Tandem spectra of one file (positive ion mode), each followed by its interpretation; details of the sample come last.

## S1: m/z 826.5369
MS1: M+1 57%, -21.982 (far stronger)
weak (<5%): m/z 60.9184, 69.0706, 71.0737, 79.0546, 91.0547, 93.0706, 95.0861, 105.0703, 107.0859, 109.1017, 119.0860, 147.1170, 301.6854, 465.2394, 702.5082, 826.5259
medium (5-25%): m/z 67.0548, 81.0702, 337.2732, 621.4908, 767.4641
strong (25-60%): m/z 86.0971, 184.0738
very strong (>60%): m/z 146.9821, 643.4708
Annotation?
Likely formula C46H78NO8P ([M+Na]+, ion C46H78NNaO8P+). Class: Glycerophospholipids. Observed at 8.4 min.
Fragment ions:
  67.0548 C5H7+
  81.0702 C6H9+
  86.0971 C5H12N+
  146.9821 C2H5NaO4P+
  337.2732 C19H38NaO3+
  767.4641 C43H69NaO8P+ (loss of C3H9N)

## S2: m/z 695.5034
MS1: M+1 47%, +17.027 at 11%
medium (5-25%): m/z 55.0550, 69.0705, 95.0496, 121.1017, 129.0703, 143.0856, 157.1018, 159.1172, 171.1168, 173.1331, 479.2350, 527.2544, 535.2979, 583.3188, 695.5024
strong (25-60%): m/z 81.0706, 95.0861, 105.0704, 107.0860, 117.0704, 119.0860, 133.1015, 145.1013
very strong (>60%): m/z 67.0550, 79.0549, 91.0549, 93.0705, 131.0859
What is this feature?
Candidate ion formulas, none certain: C40H72O7P+ (score 0.54, explains 97%); C47H67O4+ (score 0.42, explains 97%). The first would be C40H71O7P as [M+H]+. Assuming C40H72O7P+: main product ions: 173.1331 C13H17+, 171.1168 C13H15+, 159.1172 C12H15+, 157.1018 C12H13+, 145.1013 C11H13+, 143.0856 C11H11+, 133.1015 C10H13+, 131.0859 C10H11+, 129.0703 C10H9+, 121.1017 C9H13+, 119.0860 C9H11+, 117.0704 C9H9+, 107.0860 C8H11+, 105.0704 C8H9+, 95.0861 C7H11+, 95.0496 C6H7O+, 93.0705 C7H9+, 91.0549 C7H7+, 81.0706 C6H9+, 79.0549 C6H7+, 69.0705 C5H9+, 67.0550 C5H7+, 55.0550 C4H7+. Observed at 8.5 min.

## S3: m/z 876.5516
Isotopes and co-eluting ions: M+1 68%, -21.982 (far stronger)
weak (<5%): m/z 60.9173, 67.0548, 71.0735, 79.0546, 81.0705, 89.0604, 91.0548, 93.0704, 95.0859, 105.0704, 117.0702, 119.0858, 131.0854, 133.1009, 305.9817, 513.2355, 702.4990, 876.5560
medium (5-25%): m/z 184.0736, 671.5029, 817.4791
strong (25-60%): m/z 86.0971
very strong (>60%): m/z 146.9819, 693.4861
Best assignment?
Probably PC 42:10, C50H80NO8P, as [M+Na]+. Observed at 8.5 min.
Fragment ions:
  86.0971 C5H12N+
  91.0548 C7H7+
  93.0704 C7H9+
  119.0858 C9H11+
  146.9819 C2H5NaO4P+
  817.4791 C47H71NaO8P+ (loss of C3H9N)
  876.5560 C50H80NNaO8P+ precursor

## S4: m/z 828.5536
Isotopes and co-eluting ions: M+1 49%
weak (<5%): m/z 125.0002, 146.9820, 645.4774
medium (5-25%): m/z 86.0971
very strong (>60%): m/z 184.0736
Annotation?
Probably PC 40:9, C48H78NO8P, as [M+H]+. Observed at 8.5 min.
Fragment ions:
  86.0971 C5H12N+
  184.0736 C5H15NO4P+

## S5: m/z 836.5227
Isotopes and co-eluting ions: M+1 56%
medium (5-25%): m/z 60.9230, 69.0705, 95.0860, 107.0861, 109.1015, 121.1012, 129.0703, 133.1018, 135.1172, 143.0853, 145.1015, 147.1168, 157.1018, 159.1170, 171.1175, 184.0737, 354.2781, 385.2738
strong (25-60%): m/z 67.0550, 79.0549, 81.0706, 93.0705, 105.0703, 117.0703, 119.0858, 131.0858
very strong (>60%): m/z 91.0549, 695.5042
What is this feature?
Ion formula C49H75NO8P+; adduct and structure open. Class: Glycerophospholipids. Observed at 8.5 min.
Fragment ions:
  67.0550 C5H7+
  69.0705 C5H9+
  79.0549 C6H7+
  81.0706 C6H9+
  91.0549 C7H7+
  93.0705 C7H9+
  95.0860 C7H11+
  105.0703 C8H9+
  107.0861 C8H11+
  109.1015 C8H13+
  117.0703 C9H9+
  119.0858 C9H11+
  121.1012 C9H13+
  129.0703 C10H9+
  131.0858 C10H11+
  133.1018 C10H13+
  135.1172 C10H15+
  143.0853 C11H11+
  145.1015 C11H13+
  147.1168 C11H15+
  157.1018 C12H13+
  159.1170 C12H15+
  171.1175 C13H15+
  184.0737 C5H15NO4P+
  354.2781 C17H41NO4P+

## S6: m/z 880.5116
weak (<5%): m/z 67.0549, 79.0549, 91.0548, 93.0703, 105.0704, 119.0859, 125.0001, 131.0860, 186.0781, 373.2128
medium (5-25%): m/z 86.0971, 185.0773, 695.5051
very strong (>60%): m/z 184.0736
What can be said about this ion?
Ion formula probably C48H76NNaO10P+. This ion alone may not settle the call. The spectrum may be mixed. Observed at 8.6 min.
Fragment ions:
  86.0971 C5H12N+

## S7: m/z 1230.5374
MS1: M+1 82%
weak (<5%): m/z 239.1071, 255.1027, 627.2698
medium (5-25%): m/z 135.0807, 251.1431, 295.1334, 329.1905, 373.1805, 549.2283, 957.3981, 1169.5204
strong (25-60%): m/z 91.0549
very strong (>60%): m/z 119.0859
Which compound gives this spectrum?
Ion formula probably C79H76NO12+. Observed at 8.6 min.
Fragment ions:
  91.0549 C7H7+
  119.0859 C9H11+
  135.0807 C9H11O+
  251.1431 C18H19O+
  295.1334 C19H19O3+
  329.1905 C24H25O+
  373.1805 C25H25O3+
  1169.5204 C78H73O10+ (loss of CH3NO2)
Chance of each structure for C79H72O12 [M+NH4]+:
  CC(C)(c1ccccc1)c1ccc(OC(=O)Oc2ccc(C(C)(C)c3ccc(OC(=O)Oc4ccc(C(C)(C)c5ccc(OC(=O)Oc6ccc(C(C)(C)c7ccc(OC(=O)Oc8ccc(C(C)(C)c9ccccc9)cc8)cc7)cc6)cc5)cc4)cc3)cc2)cc1 (in silico), p=0.13
  not listed, p=0.87

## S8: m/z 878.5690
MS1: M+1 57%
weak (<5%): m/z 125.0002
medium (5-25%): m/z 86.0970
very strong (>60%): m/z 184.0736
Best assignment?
Probably PC 44:12, C52H80NO8P, as [M+H]+. Observed at 8.6 min.
Fragment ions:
  86.0970 C5H12N+
  184.0736 C5H15NO4P+

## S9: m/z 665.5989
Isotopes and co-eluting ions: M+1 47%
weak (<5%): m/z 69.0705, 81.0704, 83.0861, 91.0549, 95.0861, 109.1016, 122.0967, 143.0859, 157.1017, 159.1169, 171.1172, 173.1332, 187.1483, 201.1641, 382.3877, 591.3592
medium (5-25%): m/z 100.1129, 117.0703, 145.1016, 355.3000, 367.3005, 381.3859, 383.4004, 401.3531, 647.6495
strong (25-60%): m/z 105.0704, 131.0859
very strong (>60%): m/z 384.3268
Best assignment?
Ion formula probably C44H77N2O2+. Observed at 8.8 min.
Fragment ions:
  100.1129 C6H14N+
  105.0704 C8H9+
  117.0703 C9H9+
  122.0967 C8H12N+
  131.0859 C10H11+
  143.0859 C11H11+
  145.1016 C11H13+
  159.1169 C12H15+
  187.1483 C14H19+
  355.3000 C25H39O+
  367.3005 C26H39O+
  381.3859 C24H49N2O+
  383.4004 C24H51N2O+
  384.3268 C26H42NO+
  401.3531 C26H45N2O+
Chance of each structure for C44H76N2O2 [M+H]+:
  CCCCCCCCC=CCCCCCCCC(=O)NCc1cccc(CNC(=O)CCCCCCCC=CCCCCCCCC)c1, p=0.10
  CCCCCCCCC=CCCCCCCCC(=O)NCc1ccc(CNC(=O)CCCCCCCC=CCCCCCCCC)cc1, p=0.05
  not listed, p=0.85

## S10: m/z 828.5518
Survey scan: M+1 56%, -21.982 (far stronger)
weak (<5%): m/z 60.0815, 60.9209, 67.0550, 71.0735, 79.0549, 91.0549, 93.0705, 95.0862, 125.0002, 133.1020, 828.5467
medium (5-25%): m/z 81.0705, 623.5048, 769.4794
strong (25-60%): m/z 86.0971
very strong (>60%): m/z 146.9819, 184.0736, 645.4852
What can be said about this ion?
Ion formula probably C46H80NNaO8P+. Class: Glycerophospholipids. Observed at 8.9 min.
Fragment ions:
  81.0705 C6H9+
  86.0971 C5H12N+
  95.0862 C7H11+
  146.9819 C2H5NaO4P+
  769.4794 C43H71NaO8P+ (loss of C3H9N)
  828.5467 C46H80NNaO8P+ precursor

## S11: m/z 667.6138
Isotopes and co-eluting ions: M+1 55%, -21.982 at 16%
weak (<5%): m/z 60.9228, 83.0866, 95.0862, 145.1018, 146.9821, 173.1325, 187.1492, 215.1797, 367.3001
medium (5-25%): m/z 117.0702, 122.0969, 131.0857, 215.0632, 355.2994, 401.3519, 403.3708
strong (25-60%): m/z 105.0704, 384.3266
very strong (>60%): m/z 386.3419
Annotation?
Likely formula C44H78N2O2 ([M+H]+, ion C44H79N2O2+). Observed at 9.0 min.
Fragment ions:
  105.0704 C8H9+
  117.0702 C9H9+
  122.0969 C8H12N+
  131.0857 C10H11+
  145.1018 C11H13+
  355.2994 C25H39O+
  384.3266 C26H42NO+
  386.3419 C26H44NO+
  403.3708 C26H47N2O+
Chance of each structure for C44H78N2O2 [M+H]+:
  CCCCCCCCC=CCCCCCCCC(=O)NCc1cccc(CNC(=O)CCCCCCCCCCCCCCCCC)c1 (in silico), p=0.11
  CCCCCCCCC=CCCCCCCCC(=O)NCc1ccc(CNC(=O)CCCCCCCCCCCCCCCCC)cc1 (in silico), p=0.06
  not listed, p=0.83

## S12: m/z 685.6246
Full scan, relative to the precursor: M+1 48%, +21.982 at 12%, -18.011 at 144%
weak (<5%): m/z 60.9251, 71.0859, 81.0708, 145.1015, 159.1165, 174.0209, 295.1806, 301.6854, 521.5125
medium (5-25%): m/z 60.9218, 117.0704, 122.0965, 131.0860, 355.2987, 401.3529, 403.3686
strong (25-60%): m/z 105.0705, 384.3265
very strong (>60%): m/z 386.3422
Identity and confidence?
Ion formula probably C44H81N2O3+. Observed at 9.0 min.
Fragment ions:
  105.0705 C8H9+
  117.0704 C9H9+
  122.0965 C8H12N+
  131.0860 C10H11+
  355.2987 C20H39N2O3+
  384.3265 C26H42NO+
  386.3422 C26H44NO+
  401.3529 C26H45N2O+
  403.3686 C26H47N2O+
Chance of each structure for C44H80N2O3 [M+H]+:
  CCCCCCCCCCCCCCCCCC(=O)NCc1cccc(CNC(=O)CCCCCCCCCCC(O)CCCCCC)c1, p=0.15
  CCCCCCCCCCCCCCCCCC(=O)NCc1ccc(CNC(=O)CCCCCCCCCCC(O)CCCCCC)cc1 (in silico), p=0.04
  not listed, p=0.81

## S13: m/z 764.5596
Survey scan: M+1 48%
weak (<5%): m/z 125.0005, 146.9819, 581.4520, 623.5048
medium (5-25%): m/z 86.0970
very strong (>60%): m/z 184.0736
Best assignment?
Probably PC O-36:6, C44H78NO7P, as [M+H]+. Observed at 9.0 min.
Fragment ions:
  86.0970 C5H12N+
  184.0736 C5H15NO4P+

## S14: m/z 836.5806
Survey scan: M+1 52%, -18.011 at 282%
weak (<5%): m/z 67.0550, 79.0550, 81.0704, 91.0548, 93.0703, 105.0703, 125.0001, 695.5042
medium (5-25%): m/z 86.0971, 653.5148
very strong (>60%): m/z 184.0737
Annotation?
Ion formula probably C47H83NO9P+. Observed at 9.0 min.
Fragment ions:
  86.0971 C5H12N+
  184.0737 C5H15NO4P+
  695.5042 C40H72O7P+ (loss of C7H11NO2)

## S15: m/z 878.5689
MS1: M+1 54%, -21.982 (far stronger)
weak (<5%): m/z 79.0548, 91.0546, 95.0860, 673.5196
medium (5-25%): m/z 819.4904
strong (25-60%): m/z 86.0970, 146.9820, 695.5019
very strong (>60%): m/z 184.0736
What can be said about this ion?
Ion formula probably C50H82NNaO8P+. Observed at 9.1 min.
Fragment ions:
  86.0970 C5H12N+
  146.9820 C2H5NaO4P+

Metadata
Species: Danio rerio
Acquired on: Thermo Q Exactive HF-X Orbitrap
This injection: material: muscle; genotype: tango2 mutant; time: 4 weeks; method: reversed phase C18, positive/negative switching, lipidomics; chromatography: Reversed phase; ACQUITY UPLC BEH C18 (100 x 2.1mm,1.7um)
Data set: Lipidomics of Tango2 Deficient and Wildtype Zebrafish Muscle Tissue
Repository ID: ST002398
